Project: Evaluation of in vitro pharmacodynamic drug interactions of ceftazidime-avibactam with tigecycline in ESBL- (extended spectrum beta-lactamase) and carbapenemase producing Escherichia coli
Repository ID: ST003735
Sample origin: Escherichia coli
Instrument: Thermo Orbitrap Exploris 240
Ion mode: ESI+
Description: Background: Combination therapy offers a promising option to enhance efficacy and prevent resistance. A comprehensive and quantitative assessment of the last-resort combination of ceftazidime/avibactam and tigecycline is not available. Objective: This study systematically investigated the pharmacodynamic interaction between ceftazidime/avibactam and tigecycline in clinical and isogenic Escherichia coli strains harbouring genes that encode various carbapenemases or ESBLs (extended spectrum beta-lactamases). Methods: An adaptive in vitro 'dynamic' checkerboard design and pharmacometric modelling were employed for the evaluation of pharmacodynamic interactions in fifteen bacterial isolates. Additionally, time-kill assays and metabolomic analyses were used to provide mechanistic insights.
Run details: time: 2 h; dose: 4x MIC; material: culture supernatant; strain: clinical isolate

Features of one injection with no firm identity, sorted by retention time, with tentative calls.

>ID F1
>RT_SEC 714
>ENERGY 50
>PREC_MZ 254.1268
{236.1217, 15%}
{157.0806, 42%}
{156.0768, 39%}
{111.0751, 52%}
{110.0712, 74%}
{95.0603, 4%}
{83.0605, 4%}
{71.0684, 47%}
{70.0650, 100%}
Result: Low-mass fragments fit 156.0768 C6H10N3O2+, 110.0712 C5H8N3+, 70.0650 C4H8N+. Often a marker: 110.0712 (histidine immonium), 70.0650 (proline immonium); isomers are possible. No formula scored well. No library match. The spectrum may be mixed.

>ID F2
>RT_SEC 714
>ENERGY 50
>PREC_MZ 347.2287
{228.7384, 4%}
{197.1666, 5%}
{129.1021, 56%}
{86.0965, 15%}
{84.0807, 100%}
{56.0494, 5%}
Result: [M+H]+ of C15H30N4O5; a weak lead is Lys-Leu-Ser, CC(C)CC(NC(=O)C(N)CCCCN)C(=O)NC(CO)C(=O)O or something close to it. Likely class: Polypeptides. Confidence 0.51.
Candidates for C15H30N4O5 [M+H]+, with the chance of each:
  Lys-Leu-Ser, CC(C)CC(NC(=O)C(N)CCCCN)C(=O)NC(CO)C(=O)O, p=21%
  Lys-Ile-Ser, CCC(C)C(NC(=O)C(N)CCCCN)C(=O)NC(CO)C(=O)O, p=5%
  other, p=74%
Annotated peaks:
  56.0494 C3H6N+
  84.0807 C5H10N+
  86.0965 C5H12N+
  129.1021 C6H13N2O+

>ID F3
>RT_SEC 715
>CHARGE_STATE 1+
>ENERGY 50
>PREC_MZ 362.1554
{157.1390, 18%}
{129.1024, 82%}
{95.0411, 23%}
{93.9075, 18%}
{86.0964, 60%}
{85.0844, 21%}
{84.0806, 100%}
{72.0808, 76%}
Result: [M+H]+ of C14H23N3O8; a weak lead is Val-Asp-Glu, CC(C)C(N)C(=O)NC(CC(=O)O)C(=O)NC(CCC(=O)O)C(=O)O or something close to it. A better scan would help confirm this. Confidence 0.52. The spectrum may be mixed.
Candidates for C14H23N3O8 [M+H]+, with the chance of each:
  Val-Asp-Glu, CC(C)C(N)C(=O)NC(CC(=O)O)C(=O)NC(CCC(=O)O)C(=O)O, p=23%
  CC(C)C(N)C(=O)NC(CC(=O)NC(CCC(=O)O)C(=O)O)C(=O)O (in silico), p=4%
  other, p=73%
Annotated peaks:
  72.0808 C4H10N+
  84.0806 C5H10N+
  86.0964 C5H12N+
  129.1024 C6H13N2O+
